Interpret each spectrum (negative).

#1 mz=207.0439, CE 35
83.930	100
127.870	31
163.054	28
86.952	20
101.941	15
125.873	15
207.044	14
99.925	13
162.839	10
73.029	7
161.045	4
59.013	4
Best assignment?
Likely inorganic or metal-containing ion. Estimated probability 0.80. Retention time: 1.5 min.

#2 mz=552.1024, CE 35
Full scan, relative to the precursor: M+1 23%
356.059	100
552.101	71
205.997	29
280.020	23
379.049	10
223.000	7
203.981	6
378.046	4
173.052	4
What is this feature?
Ranked ion formulas (unconfirmed): C15H28N3O15P2- 0.29. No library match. Retention time: 4.5 min.

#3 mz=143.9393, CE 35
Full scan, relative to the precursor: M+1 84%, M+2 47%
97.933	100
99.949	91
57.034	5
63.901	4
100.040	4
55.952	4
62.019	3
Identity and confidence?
Likely inorganic or metal-containing ion. Estimated probability 0.80. Retention time: 0.1 min.

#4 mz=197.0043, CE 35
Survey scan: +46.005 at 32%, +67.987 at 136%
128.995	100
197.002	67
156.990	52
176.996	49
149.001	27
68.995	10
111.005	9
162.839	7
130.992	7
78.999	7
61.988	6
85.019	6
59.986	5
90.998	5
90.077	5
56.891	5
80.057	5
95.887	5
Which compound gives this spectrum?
Ion C7H2F5O-, likely [M-H]- of C7H3F5O; structure open. Likely class: Benzene and substituted derivatives. Estimated probability 0.89. Retention time: 7.3 min.
Annotated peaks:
- 197.002 C7H2F5O- precursor
- 176.996 C7HF4O- (loss of HF)
- 149.001 C6HF4- (loss of CHFO)
- 130.992 C3F5- (loss of C4H2O)
- 68.995 CF3-
Chance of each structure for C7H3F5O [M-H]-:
- 2,3,4,5,6-pentafluorobenzyl alcohol, OCc1c(F)c(F)c(F)c(F)c1F 27%
- 2,3-difluoro-6-(trifluoromethyl)phenol, Oc1c(C(F)(F)F)ccc(F)c1F 5%
- 2,6-difluoro-3-(trifluoromethyl)phenol, Oc1c(F)ccc(C(F)(F)F)c1F 3%
- other 65%

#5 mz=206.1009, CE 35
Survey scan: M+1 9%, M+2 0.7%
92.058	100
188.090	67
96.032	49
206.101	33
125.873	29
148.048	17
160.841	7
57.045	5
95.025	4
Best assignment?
Mass differences fit H2O to 188.090. Formula: undetermined. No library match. Retention time: 4.6 min.

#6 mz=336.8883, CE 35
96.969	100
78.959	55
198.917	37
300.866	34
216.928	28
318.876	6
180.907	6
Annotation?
Likely inorganic or metal-containing ion. Estimated probability 0.80. Retention time: 1.0 min.

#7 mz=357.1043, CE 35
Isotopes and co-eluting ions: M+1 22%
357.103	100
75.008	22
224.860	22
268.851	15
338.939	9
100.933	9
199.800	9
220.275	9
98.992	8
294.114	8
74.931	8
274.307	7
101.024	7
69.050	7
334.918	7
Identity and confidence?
Ion C12H21O12-, likely [M-H]- of C12H22O12; structure open. Retention time: 1.9 min.

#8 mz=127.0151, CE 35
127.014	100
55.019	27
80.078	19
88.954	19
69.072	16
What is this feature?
Ion C4H3N2O3-, likely [M-H]- of C4H4N2O3; structure open. The spectrum may be mixed. Retention time: 2.2 min.

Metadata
Source: Homo sapiens
MS platform: Thermo Orbitrap Fusion Lumos Tribrid
Study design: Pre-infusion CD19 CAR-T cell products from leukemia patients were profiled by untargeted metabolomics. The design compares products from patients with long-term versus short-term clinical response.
Clinical group: leukemia
Method: reversed-phase negative mode
Material: pre-infusion CD19 CAR-T cells
Run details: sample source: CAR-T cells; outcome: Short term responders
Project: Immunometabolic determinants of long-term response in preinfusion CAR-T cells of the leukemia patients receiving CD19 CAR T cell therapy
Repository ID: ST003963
